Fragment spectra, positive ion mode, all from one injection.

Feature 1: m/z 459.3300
strong: 459.329 [precursor] | medium: 119.086 [C9H11+], 89.060 [C4H9O2+], 363.309 [C20H43O5+ (C3H5NaO2 lost)] | weak: 57.070 [C4H9+], 133.086 [C6H13O3+], 128.953, 80.948, 135.080 [C9H11O+], 121.065 [C8H9O+]
-> [M+Na]+ of C23H48O7; a weak lead is CCCCCCCCCCCOCCOCCOCCOCCOCCOCCO or something close to it. Class: Organooxygen compounds. This ion alone may not settle the call. Retention 4.4 min.

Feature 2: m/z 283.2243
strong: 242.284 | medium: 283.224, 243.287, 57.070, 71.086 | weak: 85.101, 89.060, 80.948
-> Low-mass fragments fit 89.060 C4H9O2+, 85.101 C6H13+, 71.086 C5H11+, 57.070 C4H9+. No formula scored well. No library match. Retention 4.4 min.

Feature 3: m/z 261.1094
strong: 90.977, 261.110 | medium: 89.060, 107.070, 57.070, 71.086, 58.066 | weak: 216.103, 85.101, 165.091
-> Ion formula probably C13H18NaO4+. This scan alone may not settle the call. Retention 4.4 min.

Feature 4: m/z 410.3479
strong: 89.060, 133.086 | medium: 239.149 [C10H23O6+ (C11H25N lost)], 57.070 [C4H9+], 71.086 [C5H11+], 393.322 [C21H45O6+ (NH3 lost)], 85.101 [C6H13+], 177.112 | weak: 80.948, 151.097 [C6H15O4+]
-> [M+NH4]+ of C21H44O6; a weak lead is 2-[2-[2-[2-(2-undecoxyethoxy)ethoxy]ethoxy]ethoxy]ethanol, CCCCCCCCCCCOCCOCCOCCOCCOCCO or something close to it. Class: Organooxygen compounds. Retention 4.4 min.
Chance of each structure for C21H44O6 [M+NH4]+: 2-[2-[2-[2-(2-undecoxyethoxy)ethoxy]ethoxy]ethoxy]ethanol, CCCCCCCCCCCOCCOCCOCCOCCOCCO, p=0.57 | CC(C)CCCCCCCCOCCOCCOCCOCCOCCO, p=0.06 | CCCCCCCC(C)CCOCCOCCOCCOCCOCCO, p=0.05 | CCC(C)CCCCCCCOCCOCCOCCOCCOCCO, p=0.05 | not listed, p=0.27

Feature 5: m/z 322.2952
strong: 89.060, 151.096 [C6H15O4+ (C11H25N lost)] | medium: 57.070 [C4H9+], 133.086, 71.086 [C5H11+], 85.101 [C6H13+], 305.268 [C17H37O4+ (NH3 lost)] | weak: 107.070 [C4H11O3+], 152.100, 90.063
-> Likely 2-[2-(2-undecoxyethoxy)ethoxy]ethanol, CCCCCCCCCCCOCCOCCOCCO or a close isomer (C17H36O4, [M+NH4]+). Class: Organooxygen compounds. Retention 4.4 min.
Chance of each structure for C17H36O4 [M+NH4]+: 2-[2-(2-undecoxyethoxy)ethoxy]ethanol, CCCCCCCCCCCOCCOCCOCCO, p=0.72 | not listed, p=0.28

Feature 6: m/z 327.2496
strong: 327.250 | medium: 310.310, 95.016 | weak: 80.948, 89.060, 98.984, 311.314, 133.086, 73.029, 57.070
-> Ion formula probably C17H36NaO4+. Retention 4.4 min.

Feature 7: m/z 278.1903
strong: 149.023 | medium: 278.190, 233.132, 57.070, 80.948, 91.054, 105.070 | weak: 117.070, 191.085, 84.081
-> Ion formula C20H24N+; adduct and structure open. Much of the strong signal is not assigned to this ion. Retention 4.5 min.

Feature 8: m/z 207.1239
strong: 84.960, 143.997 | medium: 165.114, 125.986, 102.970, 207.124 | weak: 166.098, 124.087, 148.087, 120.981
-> Ion formula C10H15N4O+; adduct and structure open. This scan alone may not settle the call. Much of the strong signal is not assigned to this ion. Retention 4.5 min.

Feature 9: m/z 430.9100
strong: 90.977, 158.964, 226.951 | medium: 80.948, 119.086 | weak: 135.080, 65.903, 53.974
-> Likely inorganic or metal-containing ion. Retention 4.5 min.

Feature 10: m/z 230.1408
strong: 230.140 [precursor] | medium: 189.113 [C10H13N4+ (C2H3N lost)], 148.086 [C8H10N3+ (C4H6N2 lost)], 162.998, 149.071 | weak: 190.098, 213.113 [C12H13N4+ (NH3 lost)], 90.977, 107.060 [C6H7N2+ (C6H9N3 lost)], 124.087 [C6H10N3+ (C6H6N2 lost)]
-> Ion formula probably C12H16N5+. Class: Diazines. Retention 4.5 min.

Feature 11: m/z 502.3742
strong: 89.060, 133.086, 71.086 [C5H11+], 121.065 [C8H9O+] | medium: 359.206 [C18H31O7+ (C9H21N lost)], 165.092 [C10H13O2+], 291.231, 85.101 [C6H13+], 57.070 [C4H9+], 485.347 [C27H49O7+ (NH3 lost)]
-> [M+NH4]+ of C27H48O7; a weak lead is CCCCCCCCCc1ccc(OCCOCCOCCOCCOCCOCCO)cc1 or something close to it. Class: Benzene and substituted derivatives. Retention 4.5 min.
Chance of each structure for C27H48O7 [M+NH4]+: CCCCCCC(C)(C)c1ccc(OCCOCCOCCOCCOCCOCCO)cc1, p=0.21 | CCCCCCCCCc1ccc(OCCOCCOCCOCCOCCOCCO)cc1, p=0.14 | not listed, p=0.65

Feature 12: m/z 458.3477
strong: 89.060, 315.180 [C16H27O6+ (C9H21N lost)], 121.065 [C8H9O+], 133.086, 71.086 [C5H11+], 165.091 [C10H13O2+] | medium: 85.101 [C6H13+], 57.070 [C4H9+], 291.231, 209.117 [C12H17O3+]
-> [M+NH4]+ of C25H44O6; a weak lead is CCCCCCCCCc1ccc(OCCOCCOCCOCCOCCO)cc1 or something close to it. Retention 4.5 min.
Chance of each structure for C25H44O6 [M+NH4]+: CCCCCCC(C)(C)c1ccc(OCCOCCOCCOCCOCCO)cc1, p=0.28 | CCCCCCCCCc1ccc(OCCOCCOCCOCCOCCO)cc1, p=0.14 | not listed, p=0.58

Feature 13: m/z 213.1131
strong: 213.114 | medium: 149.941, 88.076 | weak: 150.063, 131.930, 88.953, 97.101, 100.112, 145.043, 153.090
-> Ion formula probably C11H17O4+. This scan alone may not settle the call. Retention 4.5 min.

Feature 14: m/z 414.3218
strong: 271.154 [C14H23O5+ (C9H21N lost)], 121.065 [C8H9O+], 89.060, 165.092 [C10H13O2+], 71.086 [C5H11+] | medium: 85.101 [C6H13+], 119.086 [C9H11+], 133.086, 90.977, 80.948
-> [M+NH4]+ of C23H40O5; a weak lead is nonoxynol 4, CCCCCCCCCc1ccc(OCCOCCOCCOCCO)cc1 or something close to it. Retention 4.5 min.
Chance of each structure for C23H40O5 [M+NH4]+: CCCCCCC(C)(C)c1ccc(OCCOCCOCCOCCO)cc1, p=0.30 | nonoxynol 4, CCCCCCCCCc1ccc(OCCOCCOCCOCCO)cc1, p=0.19 | not listed, p=0.51

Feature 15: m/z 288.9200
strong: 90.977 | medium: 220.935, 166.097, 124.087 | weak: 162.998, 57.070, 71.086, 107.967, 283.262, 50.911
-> Likely inorganic or metal-containing ion. Retention 4.6 min.

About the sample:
Organism or sample type: Homo sapiens
Mass spectrometer: Q Exactive
Sample: run type: standard; extract: ethanol-water (9:1); method: C18 reverse phase, positive ESI, Q Exactive
Tags: SEED, untargeted metabolomics, fecal
Accession: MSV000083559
